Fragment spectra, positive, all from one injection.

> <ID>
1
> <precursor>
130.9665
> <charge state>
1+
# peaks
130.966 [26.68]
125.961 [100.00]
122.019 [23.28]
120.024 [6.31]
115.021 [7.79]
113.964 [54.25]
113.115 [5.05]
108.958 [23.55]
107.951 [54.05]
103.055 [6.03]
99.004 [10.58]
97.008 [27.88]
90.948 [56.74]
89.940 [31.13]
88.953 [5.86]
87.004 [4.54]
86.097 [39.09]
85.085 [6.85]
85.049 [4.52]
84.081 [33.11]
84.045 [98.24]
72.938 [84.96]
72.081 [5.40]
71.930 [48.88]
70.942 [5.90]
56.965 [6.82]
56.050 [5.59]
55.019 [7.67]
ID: Likely inorganic or metal-containing ion. (p = 0.80). Retention 42 s.

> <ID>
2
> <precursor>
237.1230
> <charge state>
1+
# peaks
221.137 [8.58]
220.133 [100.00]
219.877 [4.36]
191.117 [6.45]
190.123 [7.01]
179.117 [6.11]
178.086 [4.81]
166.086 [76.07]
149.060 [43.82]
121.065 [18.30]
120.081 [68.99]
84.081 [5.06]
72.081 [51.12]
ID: C12H17N2O3+; most likely C12H16N2O3 as [M+H]+. No structure assigned. (p = 0.99). Retention 56 s.
Candidates for C12H16N2O3 [M+H]+, with the chance of each: Ala-phe, CC(N)C(=O)NC(Cc1ccccc1)C(=O)O, p=16%; beta-Ala-Phe, NCCC(=O)NC(Cc1ccccc1)C(=O)O, p=10%; 2-[[2-(methylamino)acetyl]amino]-3-phenylpropanoic acid, CNCC(=O)NC(Cc1ccccc1)C(=O)O (in silico), p=3%; none of these, p=71%
Peak assignments: 191.117 = C11H15N2O+ (loss of CH2O2); 179.117 = C10H15N2O+ (loss of C2H2O2); 178.086 = C10H12NO2+ (loss of C2H5NO); 166.086 = C9H12NO2+ (loss of C3H5NO); 149.060 = C9H9O2+ (loss of C3H8N2O); 121.065 = C8H9O+; 120.081 = C8H10N+; 84.081 = C5H10N+; 72.081 = C4H10N+

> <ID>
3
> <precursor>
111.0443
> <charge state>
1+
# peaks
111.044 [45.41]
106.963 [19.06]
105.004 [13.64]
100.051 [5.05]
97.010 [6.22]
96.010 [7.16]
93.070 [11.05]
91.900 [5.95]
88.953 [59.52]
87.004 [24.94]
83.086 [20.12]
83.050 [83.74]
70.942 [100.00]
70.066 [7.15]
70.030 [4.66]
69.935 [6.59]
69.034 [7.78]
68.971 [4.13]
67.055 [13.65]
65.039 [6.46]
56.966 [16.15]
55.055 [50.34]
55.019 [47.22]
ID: C6H7O2+; most likely C6H6O2 as [M+H]+. No structure assigned. Retention 45 s.

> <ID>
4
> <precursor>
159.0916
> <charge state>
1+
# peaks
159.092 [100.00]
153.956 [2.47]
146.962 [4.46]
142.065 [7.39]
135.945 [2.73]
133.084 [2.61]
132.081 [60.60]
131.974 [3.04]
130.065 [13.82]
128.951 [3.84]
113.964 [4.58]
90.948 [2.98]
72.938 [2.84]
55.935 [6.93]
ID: The ion is C10H11N2+. A better scan would help confirm this. (p = 0.97). Retention 49 s.
Peak assignments: 159.092 = C10H11N2+ (precursor); 142.065 = C10H8N+ (loss of NH3); 132.081 = C9H10N+ (loss of HCN); 130.065 = C9H8N+ (loss of CH3N)

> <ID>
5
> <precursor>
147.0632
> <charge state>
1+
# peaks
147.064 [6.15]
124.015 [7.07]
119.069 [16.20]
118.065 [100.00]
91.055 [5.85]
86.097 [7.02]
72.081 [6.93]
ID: No annotation. Retention 50 s.

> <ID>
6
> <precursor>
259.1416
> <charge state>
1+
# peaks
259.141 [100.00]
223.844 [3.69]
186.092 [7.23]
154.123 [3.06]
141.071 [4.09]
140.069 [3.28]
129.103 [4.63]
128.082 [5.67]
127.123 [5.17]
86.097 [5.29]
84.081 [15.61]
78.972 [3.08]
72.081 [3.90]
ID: C13H20N2NaO2+; most likely C13H20N2O2 as [M+Na]+. No structure assigned. Another ion of the same compound would help confirm this. (p = 0.90). Retention 45 s.
Peak assignments: 259.141 = C13H20N2NaO2+ (precursor); 186.092 = C12H12NO+ (loss of CH8NNaO); 154.123 = C9H16NO+; 140.069 = C5H11NNaO2+; 129.103 = C6H13N2O+; 127.123 = C7H15N2+; 86.097 = C5H12N+; 84.081 = C5H10N+; 72.081 = C4H10N+

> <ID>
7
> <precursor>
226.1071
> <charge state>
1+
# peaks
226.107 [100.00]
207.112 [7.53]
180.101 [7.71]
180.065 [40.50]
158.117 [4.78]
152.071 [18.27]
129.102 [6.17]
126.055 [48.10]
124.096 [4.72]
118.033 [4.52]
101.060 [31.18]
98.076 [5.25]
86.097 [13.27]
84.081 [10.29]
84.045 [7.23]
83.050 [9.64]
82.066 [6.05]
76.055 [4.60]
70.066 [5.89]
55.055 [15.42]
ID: C11H16NO4+; most likely C11H15NO4 as [M+H]+. No structure assigned. (p = 0.86). Retention 37 s.
Peak assignments: 226.107 = C11H16NO4+ (precursor); 180.065 = C9H10NO3+ (loss of C2H6O); 152.071 = C8H10NO2+ (loss of C3H6O2); 126.055 = C6H8NO2+; 101.060 = C5H9O2+; 86.097 = C5H12N+; 84.081 = C5H10N+; 84.045 = C4H6NO+; 83.050 = C5H7O+; 82.066 = C5H8N+; 70.066 = C4H8N+; 55.055 = C4H7+

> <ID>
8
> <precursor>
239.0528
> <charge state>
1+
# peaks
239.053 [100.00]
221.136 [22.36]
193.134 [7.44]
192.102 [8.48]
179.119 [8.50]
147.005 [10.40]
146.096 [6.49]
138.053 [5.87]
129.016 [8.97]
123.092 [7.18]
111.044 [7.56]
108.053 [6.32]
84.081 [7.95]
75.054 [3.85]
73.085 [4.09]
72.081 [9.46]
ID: Fragments with one fitting formula: 111.044 C6H7O2+. Retention 39 s.

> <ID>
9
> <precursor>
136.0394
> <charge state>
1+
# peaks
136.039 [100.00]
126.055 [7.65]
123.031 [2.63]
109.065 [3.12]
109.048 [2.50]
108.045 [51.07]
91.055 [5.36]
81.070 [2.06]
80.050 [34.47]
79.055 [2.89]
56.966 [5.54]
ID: Tentatively 5-Aminosalicylic acid, Nc1ccc(O)c(C(=O)O)c1 (C7H7NO3, [M+H-H2O]+). Likely class: Benzene and substituted derivatives. (p = 0.65). Retention 41 s.
Candidates for C7H7NO3 [M+H-H2O]+, with the chance of each: 5-Aminosalicylic acid, Nc1ccc(O)c(C(=O)O)c1, p=65%; 3-Hydroxyanthranilic acid, Nc1c(O)cccc1C(=O)O, p=6%; 3-aminosalicylic acid, Nc1cccc(C(=O)O)c1O, p=4%; none of these, p=25%
Peak assignments: 136.039 = C7H6NO2+ (precursor); 108.045 = C6H6NO+ (loss of CO); 80.050 = C5H6N+ (loss of C2O2)

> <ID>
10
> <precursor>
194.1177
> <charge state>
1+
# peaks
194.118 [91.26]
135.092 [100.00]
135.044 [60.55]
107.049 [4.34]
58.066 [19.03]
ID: Ion formula probably C11H16NO2+. Retention 38 s.

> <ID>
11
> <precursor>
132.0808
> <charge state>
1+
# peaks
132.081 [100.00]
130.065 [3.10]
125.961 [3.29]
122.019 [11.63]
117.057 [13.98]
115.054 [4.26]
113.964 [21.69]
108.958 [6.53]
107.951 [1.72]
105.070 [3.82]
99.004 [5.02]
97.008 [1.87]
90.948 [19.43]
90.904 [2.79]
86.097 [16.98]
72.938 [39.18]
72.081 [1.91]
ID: Ion formula probably C9H10N+. Retention 49 s.

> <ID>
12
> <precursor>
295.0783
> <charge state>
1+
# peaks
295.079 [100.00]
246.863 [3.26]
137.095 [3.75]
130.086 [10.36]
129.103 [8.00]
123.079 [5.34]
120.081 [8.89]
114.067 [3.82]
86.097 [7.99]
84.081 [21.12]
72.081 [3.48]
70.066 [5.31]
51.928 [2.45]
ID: Fragments with one fitting formula: 120.081 C8H10N+, 86.097 C5H12N+, 84.081 C5H10N+, 72.081 C4H10N+, 70.066 C4H8N+. Retention 39 s.

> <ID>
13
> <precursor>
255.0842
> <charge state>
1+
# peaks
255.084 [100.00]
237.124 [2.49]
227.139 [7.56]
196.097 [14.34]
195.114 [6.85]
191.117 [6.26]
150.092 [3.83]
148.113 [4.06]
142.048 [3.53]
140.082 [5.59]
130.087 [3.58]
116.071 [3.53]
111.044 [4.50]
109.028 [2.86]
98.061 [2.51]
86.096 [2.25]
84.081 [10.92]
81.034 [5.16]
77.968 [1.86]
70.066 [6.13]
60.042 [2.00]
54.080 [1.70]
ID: Fragments with one fitting formula: 150.092 C9H12NO+, 140.082 C6H10N3O+, 116.071 C5H10NO2+, 111.044 C6H7O2+, 109.028 C6H5O2+, 98.061 C5H8NO+, 84.081 C5H10N+, 81.034 C5H5O+, 70.066 C4H8N+. Retention 37 s.

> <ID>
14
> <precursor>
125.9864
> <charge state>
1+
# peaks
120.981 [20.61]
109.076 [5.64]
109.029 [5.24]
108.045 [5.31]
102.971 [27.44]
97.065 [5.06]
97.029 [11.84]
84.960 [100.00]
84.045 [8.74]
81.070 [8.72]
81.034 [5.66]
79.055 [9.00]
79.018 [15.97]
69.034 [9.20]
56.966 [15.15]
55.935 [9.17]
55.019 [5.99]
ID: Reads as calcium adduct ion (CaC3H4NO2+). (p = 0.65). Retention 44 s.

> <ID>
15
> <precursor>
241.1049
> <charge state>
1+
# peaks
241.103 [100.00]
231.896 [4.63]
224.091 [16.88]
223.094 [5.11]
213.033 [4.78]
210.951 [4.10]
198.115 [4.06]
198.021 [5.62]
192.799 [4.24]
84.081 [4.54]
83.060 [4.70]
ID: Mass differences fit H2O to 223.094. Fragments with one fitting formula: 84.081 C5H10N+, 83.060 C4H7N2+. Retention 43 s.

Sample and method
Organism or sample type: Rattus norvegicus
MS platform: Q Exactive
Time: time point 2
Extract: methanol-water methanol-water (1:1)
Treatment: prebiotic diet (GOS and polydextrose)
Strain: Sprague Dawley
Method: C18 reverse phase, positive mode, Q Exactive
Material: feces
Latitude and longitude as deposited: 42.06 N, 87.67 W
Project: ONR Primary - Stool and Plasma
